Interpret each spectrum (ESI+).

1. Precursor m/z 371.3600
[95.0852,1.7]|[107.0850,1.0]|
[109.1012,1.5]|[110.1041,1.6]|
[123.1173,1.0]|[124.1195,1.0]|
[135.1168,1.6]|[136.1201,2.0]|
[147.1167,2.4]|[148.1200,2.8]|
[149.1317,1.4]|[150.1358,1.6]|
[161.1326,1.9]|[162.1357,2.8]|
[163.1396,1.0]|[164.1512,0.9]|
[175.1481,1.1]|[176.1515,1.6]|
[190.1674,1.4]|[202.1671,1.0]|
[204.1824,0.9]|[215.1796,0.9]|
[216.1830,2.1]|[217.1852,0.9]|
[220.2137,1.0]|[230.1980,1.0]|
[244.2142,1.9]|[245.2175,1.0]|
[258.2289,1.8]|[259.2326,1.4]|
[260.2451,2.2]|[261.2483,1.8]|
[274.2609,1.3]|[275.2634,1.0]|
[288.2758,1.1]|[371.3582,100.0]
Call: By mass alone: 123.1173 C9H15+. No formula scored well. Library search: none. It comes off at 1740 s.

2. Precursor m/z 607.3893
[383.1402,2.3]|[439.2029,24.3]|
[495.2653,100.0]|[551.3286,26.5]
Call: Mass differences fit C4H8 to 551.3286. C38H56O4P+; most likely C38H55O4P as [M+H]+. No structure assigned. Class: Organic phosphoric acids and derivatives. Confidence 0.88. It comes off at 1264 s.
Ranked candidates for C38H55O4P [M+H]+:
CC(C)(C)c1ccc(OP(=O)(Oc2ccc(C(C)(C)C)cc2C(C)(C)C)Oc2ccc(C(C)(C)C)cc2C(C)(C)C)cc1 (in silico) (0.16)
(2-tert-butylphenyl) bis(2,4-ditert-butylphenyl) phosphate, CC(C)(C)c1ccc(OP(=O)(Oc2ccccc2C(C)(C)C)Oc2ccc(C(C)(C)C)cc2C(C)(C)C)c(C(C)(C)C)c1 (0.04)
something else (0.80)

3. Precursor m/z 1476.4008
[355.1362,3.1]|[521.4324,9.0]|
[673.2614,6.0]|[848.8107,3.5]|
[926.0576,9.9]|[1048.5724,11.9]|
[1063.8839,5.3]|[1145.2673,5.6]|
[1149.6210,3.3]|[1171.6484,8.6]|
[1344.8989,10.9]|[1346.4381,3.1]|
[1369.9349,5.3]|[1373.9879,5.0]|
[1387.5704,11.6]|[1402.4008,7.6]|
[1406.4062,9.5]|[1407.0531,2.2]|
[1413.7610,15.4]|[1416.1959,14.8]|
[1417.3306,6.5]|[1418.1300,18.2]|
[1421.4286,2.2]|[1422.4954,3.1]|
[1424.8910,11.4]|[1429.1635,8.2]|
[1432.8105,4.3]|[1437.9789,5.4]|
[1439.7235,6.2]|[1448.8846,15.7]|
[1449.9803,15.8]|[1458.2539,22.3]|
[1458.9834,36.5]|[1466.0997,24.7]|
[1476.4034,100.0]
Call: Mass differences fit C3H9N to 1417.3306, C2H2O3 to 1402.4008. No formula scored well. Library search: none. It comes off at 1604 s.

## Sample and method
Organism: Homo sapiens
MS platform: LTQ Velos ETD
This injection: material: cerebrospinal fluid; clinical group: reference population (no known metabolic disease); method: lipidomics LC-MS/MS positive mode
Dataset: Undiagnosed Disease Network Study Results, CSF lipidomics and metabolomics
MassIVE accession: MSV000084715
